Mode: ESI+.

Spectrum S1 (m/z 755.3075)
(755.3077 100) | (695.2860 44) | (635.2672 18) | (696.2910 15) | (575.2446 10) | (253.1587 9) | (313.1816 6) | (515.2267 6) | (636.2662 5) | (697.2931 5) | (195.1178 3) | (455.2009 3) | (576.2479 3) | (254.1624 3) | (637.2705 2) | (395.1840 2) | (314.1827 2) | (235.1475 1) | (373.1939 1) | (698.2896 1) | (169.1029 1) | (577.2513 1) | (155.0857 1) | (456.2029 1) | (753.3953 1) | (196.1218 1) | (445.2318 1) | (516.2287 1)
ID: Mass differences fit C2H4O2 to 695.2860, C6H12O6 to 575.2446. Candidate ion formulas, none certain: C31H51N2O19+ (score 0.09, explains 100%). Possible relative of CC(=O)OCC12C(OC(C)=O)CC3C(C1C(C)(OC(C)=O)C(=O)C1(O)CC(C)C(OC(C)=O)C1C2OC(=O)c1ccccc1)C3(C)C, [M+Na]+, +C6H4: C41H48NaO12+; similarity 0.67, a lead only. Retention time: 330 s.

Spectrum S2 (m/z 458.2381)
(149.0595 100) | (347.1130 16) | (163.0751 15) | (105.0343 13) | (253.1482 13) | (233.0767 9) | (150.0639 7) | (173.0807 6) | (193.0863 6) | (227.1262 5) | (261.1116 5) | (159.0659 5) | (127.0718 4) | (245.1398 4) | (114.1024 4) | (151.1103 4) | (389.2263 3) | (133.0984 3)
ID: Likely formula C22H32O9 ([M+NH4]+, ion C22H36NO9+). Another ion of the same compound would help confirm this. Retention time: 322 s.
Peak assignments: 105.0343: C7H5O+; 149.0595: C9H9O2+; 159.0659: C7H11O4+; 163.0751: C10H11O2+; 173.0807: C8H13O4+; 193.0863: C11H13O3+; 227.1262: C12H19O4+

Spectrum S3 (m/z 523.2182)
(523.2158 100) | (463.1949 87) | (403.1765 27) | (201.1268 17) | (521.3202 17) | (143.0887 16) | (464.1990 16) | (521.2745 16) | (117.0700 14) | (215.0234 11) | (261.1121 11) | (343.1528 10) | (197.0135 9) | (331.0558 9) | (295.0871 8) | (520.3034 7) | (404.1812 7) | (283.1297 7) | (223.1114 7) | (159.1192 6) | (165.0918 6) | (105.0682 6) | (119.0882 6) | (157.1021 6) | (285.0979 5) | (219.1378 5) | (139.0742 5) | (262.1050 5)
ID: Best ion formula, uncertain: C24H36NaO11+. This scan alone may not settle the call. Retention time: 300 s.
Peak assignments: 117.0700: C9H9+; 157.1021: C12H13+; 165.0918: C10H13O2+; 283.1297: C16H20NaO3+; 343.1528: C18H24NaO5+; 463.1949: C22H32NaO9+ loss of C2H4O2; 523.2158: C24H36NaO11+ precursor

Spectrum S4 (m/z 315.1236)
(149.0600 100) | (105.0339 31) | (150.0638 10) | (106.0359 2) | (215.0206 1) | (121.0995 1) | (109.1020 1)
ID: Tentatively Diethylene glycol dibenzoate, O=C(OCCOCCOC(=O)c1ccccc1)c1ccccc1 (C18H18O5, [M+H]+). Retention time: 324 s.
Possible structures for C18H18O5 [M+H]+ (probability): 56% Diethylene glycol dibenzoate, O=C(OCCOCCOC(=O)c1ccccc1)c1ccccc1; 44% something else
Peak assignments: 105.0339: C7H5O+; 149.0600: C9H9O2+

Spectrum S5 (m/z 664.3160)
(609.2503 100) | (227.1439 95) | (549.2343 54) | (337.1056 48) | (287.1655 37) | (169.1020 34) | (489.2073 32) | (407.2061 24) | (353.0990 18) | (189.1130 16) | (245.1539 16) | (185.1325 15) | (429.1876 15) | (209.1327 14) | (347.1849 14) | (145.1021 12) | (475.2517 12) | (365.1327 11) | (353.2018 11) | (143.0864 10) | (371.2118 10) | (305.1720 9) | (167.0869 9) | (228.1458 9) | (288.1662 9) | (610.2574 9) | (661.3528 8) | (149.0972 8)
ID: Best ion formula, uncertain: C30H50NO15+. Another ion of the same compound would help confirm this. Retention time: 322 s.
Peak assignments: 143.0864: C11H11+; 145.1021: C11H13+; 149.0972: C10H13O+; 167.0869: C13H11+; 169.1020: C13H13+; 185.1325: C14H17+; 189.1130: C9H17O4+; 209.1327: C16H17+; 227.1439: C16H19O+; 245.1539: C16H21O2+; 287.1655: C18H23O3+; 305.1720: C18H25O4+; 347.1849: C20H27O5+; 407.2061: C22H31O7+; 475.2517: C23H39O10+; 549.2343: C28H37O11+

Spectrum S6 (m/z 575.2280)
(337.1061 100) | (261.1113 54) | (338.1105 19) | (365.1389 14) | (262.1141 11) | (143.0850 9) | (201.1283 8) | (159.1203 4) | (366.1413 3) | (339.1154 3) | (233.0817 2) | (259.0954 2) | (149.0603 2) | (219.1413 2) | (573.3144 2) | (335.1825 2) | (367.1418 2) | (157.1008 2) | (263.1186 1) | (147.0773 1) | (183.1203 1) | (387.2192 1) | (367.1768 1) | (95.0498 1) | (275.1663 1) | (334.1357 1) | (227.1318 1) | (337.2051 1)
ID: Best ion formula, uncertain: C31H36NaO9+. Retention time: 306 s.
Peak assignments: 201.1283: C14H17O+

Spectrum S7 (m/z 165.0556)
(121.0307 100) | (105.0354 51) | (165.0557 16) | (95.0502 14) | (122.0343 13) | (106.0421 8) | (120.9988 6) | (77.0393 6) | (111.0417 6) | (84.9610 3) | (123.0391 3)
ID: Composition C9H9O3+; not identified further. Some main peaks are unassigned, so the spectrum may be mixed. Retention time: 309 s.

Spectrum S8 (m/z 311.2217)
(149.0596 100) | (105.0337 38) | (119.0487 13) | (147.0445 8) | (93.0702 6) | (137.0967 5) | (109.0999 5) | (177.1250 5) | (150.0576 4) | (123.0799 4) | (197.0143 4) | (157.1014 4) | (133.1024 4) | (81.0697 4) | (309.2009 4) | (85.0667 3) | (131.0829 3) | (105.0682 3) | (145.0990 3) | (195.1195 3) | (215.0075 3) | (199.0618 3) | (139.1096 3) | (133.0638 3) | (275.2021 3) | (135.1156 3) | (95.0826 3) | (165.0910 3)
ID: Composition C18H31O4+; not identified further. This scan alone may not settle the call. Retention time: 329 s.
Peak assignments: 93.0702: C7H9+; 105.0337: C7H5O+; 109.0999: C8H13+; 119.0487: C8H7O+; 123.0799: C8H11O+; 137.0967: C9H13O+; 147.0445: C9H7O2+; 149.0596: C9H9O2+

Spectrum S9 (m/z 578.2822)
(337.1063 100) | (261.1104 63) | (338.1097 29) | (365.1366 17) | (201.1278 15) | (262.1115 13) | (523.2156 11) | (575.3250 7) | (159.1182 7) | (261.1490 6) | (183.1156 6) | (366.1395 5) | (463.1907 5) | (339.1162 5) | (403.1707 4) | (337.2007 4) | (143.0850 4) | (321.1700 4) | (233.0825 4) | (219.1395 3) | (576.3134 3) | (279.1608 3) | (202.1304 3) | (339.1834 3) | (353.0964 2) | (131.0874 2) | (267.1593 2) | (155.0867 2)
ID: Best ion formula, uncertain: C26H44NO13+. This scan alone may not settle the call. Retention time: 312 s.

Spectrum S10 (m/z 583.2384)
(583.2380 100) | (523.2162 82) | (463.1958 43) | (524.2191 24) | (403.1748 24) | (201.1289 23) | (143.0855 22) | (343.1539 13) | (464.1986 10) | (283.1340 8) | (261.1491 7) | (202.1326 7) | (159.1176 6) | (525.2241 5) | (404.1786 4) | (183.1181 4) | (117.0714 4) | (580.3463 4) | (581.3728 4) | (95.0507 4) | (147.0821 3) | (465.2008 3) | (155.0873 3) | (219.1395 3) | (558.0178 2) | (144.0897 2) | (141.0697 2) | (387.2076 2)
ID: Best ion formula, uncertain: C26H40NaO13+. This scan alone may not settle the call. Retention time: 302 s.
Peak assignments: 95.0507: C6H7O+; 117.0714: C9H9+; 143.0855: C11H11+; 147.0821: C10H11O+; 159.1176: C12H15+; 183.1181: C14H15+; 201.1289: C14H17O+; 343.1539: C18H24NaO5+; 403.1748: C20H28NaO7+; 523.2162: C24H36NaO11+ loss of C2H4O2; 583.2380: C26H40NaO13+ precursor

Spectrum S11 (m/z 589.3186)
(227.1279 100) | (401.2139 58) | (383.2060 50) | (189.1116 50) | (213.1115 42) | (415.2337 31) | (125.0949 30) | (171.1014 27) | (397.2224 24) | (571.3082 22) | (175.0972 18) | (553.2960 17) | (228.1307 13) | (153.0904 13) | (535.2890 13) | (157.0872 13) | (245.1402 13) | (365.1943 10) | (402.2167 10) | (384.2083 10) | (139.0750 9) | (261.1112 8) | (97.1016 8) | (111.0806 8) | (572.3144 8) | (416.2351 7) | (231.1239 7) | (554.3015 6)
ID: Best ion formula, uncertain: C29H49O12+. Retention time: 338 s.
Peak assignments: 97.1016: C7H13+; 111.0806: C7H11O+; 125.0949: C8H13O+; 139.0750: C8H11O2+; 153.0904: C9H13O2+; 157.0872: C8H13O3+; 171.1014: C9H15O3+; 175.0972: C8H15O4+; 189.1116: C9H17O4+; 213.1115: C11H17O4+; 227.1279: C12H19O4+; 231.1239: C11H19O5+; 245.1402: C12H21O5+; 261.1112: C15H17O4+; 365.1943: C20H29O6+; 383.2060: C20H31O7+; 397.2224: C21H33O7+; 401.2139: C20H33O8+; 415.2337: C21H35O8+; 535.2890: C29H43O9+ loss of 3 H2O; 553.2960: C29H45O10+ loss of 2 H2O; 571.3082: C29H47O11+ loss of H2O

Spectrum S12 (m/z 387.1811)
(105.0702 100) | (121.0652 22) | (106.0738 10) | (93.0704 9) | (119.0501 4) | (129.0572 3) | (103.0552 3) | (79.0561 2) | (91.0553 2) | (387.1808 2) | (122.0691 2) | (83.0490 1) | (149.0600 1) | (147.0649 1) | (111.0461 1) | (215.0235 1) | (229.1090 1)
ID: Tentatively Cc1ccc(C2OC3COC(c4ccc(C)cc4)OC3C(C(O)CO)O2)cc1 (C22H26O6, [M+H]+). Retention time: 320 s.
Possible structures for C22H26O6 [M+H]+ (probability): 51% Cc1ccc(C2OC3COC(c4ccc(C)cc4)OC3C(C(O)CO)O2)cc1; 5% Cc1ccc(C2OCC(C3OC(c4ccc(C)cc4)OC3C(O)CO)O2)cc1; 4% Cc1ccc(C2OCC(C(O)C(O)C3COC(c4ccc(C)cc4)O3)O2)cc1; 40% something else
Peak assignments: 93.0704: C7H9+; 105.0702: C8H9+; 121.0652: C8H9O+; 387.1808: C22H27O6+ precursor

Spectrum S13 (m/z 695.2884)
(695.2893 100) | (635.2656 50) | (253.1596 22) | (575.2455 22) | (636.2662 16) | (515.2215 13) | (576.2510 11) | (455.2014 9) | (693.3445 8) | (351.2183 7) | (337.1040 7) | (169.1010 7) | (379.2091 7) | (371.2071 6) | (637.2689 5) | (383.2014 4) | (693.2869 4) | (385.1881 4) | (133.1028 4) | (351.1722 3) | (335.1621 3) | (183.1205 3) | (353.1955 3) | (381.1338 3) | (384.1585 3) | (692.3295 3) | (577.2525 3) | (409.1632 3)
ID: Best ion formula, uncertain: C32H48NaO15+. Retention time: 332 s.
Peak assignments: 133.1028: C10H13+; 383.2014: C18H32NaO7+; 409.1632: C22H26NaO6+; 455.2014: C24H32NaO7+; 515.2215: C26H36NaO9+; 635.2656: C30H44NaO13+ loss of C2H4O2; 695.2893: C32H48NaO15+ precursor

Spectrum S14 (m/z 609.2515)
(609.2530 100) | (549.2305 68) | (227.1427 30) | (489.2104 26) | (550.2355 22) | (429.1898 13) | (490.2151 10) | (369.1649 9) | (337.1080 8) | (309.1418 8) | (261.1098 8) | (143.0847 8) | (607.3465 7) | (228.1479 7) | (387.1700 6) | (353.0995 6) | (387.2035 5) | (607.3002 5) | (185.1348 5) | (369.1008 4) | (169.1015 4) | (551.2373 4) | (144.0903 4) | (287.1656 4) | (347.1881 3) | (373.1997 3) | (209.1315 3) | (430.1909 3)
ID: Likely formula C28H42O13 ([M+Na]+, ion C28H42NaO13+). This scan alone may not settle the call. Retention time: 315 s.
Peak assignments: 169.1015: C13H13+; 185.1348: C14H17+; 337.1080: C11H22NaO10+; 347.1881: C20H27O5+; 369.1649: C20H26NaO5+; 387.1700: C18H27O9+; 429.1898: C22H30NaO7+; 549.2305: C26H38NaO11+ loss of C2H4O2; 609.2530: C28H42NaO13+ precursor

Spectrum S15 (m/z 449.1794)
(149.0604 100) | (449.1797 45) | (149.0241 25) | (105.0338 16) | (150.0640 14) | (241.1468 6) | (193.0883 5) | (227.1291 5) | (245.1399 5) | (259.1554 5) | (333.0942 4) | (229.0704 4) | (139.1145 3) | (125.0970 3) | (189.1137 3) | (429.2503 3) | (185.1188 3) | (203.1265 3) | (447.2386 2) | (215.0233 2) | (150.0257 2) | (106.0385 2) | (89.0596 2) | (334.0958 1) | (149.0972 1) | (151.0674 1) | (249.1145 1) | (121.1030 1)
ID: Best ion formula, uncertain: C21H30NaO9+. This scan alone may not settle the call. Retention time: 307 s.
Peak assignments: 105.0338: C7H5O+; 149.0241: C8H5O3+; 149.0604: C9H9O2+; 193.0883: C11H13O3+; 227.1291: C12H19O4+; 245.1399: C12H21O5+; 259.1554: C13H23O5+; 333.0942: C15H18NaO7+; 449.1797: C21H30NaO9+ precursor

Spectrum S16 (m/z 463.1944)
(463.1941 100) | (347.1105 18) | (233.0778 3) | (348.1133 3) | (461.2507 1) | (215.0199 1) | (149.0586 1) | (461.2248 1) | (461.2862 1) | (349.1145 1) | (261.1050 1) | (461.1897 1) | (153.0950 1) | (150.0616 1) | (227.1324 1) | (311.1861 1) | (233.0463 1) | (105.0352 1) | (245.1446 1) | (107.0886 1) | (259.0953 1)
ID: Likely formula C22H32O9 ([M+Na]+, ion C22H32NaO9+). Retention time: 320 s.
Peak assignments: 215.0199: C8H7O7+; 233.0778: C11H14NaO4+; 347.1105: C16H20NaO7+; 463.1941: C22H32NaO9+ precursor

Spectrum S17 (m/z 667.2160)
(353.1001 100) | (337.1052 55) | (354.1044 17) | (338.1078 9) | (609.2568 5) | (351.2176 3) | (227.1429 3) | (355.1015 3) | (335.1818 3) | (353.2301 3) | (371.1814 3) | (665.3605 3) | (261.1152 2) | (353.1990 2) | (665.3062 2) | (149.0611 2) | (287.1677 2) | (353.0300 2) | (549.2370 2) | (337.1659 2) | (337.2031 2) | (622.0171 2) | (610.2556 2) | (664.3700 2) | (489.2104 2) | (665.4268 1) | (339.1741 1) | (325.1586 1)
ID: Candidate ion formulas, none certain: C38H35O11+ (score 0.30, explains 87%). Retention time: 312 s.

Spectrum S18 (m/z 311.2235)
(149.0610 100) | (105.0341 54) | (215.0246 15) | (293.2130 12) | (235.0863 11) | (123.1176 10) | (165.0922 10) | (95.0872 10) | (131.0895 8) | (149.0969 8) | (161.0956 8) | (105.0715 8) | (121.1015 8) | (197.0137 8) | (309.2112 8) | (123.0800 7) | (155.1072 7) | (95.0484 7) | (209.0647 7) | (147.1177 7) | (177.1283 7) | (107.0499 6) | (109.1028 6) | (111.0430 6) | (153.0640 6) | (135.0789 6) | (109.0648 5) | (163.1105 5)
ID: [M+H]+ of C18H30O4, probably Sterebin A, CC(=O)C=CC1C(C)(O)C(O)C(O)C2C(C)(C)CCCC21C. This scan alone may not settle the call. Retention time: 297 s.
Possible structures for C18H30O4 [M+H]+ (probability): 72% Sterebin A, CC(=O)C=CC1C(C)(O)C(O)C(O)C2C(C)(C)CCCC21C; 28% something else
Peak assignments: 95.0484: C6H7O+; 95.0872: C7H11+; 105.0341: C7H5O+; 105.0715: C8H9+; 107.0499: C7H7O+; 109.0648: C7H9O+; 109.1028: C8H13+; 111.0430: C6H7O2+; 121.1015: C9H13+; 123.0800: C8H11O+; 123.1176: C9H15+; 135.0789: C9H11O+; 147.1177: C11H15+; 149.0610: C9H9O2+; 149.0969: C10H13O+; 155.1072: C9H15O2+; 161.0956: C11H13O+; 163.1105: C11H15O+; 165.0922: C10H13O2+; 177.1283: C12H17O+; 293.2130: C18H29O3+ loss of H2O

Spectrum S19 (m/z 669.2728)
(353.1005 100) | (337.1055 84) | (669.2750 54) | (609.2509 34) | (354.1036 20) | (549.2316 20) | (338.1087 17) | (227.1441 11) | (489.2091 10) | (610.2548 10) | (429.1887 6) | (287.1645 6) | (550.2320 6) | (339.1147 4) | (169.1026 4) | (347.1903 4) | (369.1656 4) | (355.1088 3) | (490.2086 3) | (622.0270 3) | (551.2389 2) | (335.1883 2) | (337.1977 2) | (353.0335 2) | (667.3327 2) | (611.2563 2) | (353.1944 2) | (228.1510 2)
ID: Best ion formula, uncertain: C30H46NaO15+. Retention time: 315 s.
Peak assignments: 227.1441: C16H19O+; 429.1887: C22H30NaO7+; 489.2091: C24H34NaO9+; 609.2509: C28H42NaO13+ loss of C2H4O2; 669.2750: C30H46NaO15+ precursor

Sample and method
Species: Homo sapiens
Acquired on: maXis
Preparation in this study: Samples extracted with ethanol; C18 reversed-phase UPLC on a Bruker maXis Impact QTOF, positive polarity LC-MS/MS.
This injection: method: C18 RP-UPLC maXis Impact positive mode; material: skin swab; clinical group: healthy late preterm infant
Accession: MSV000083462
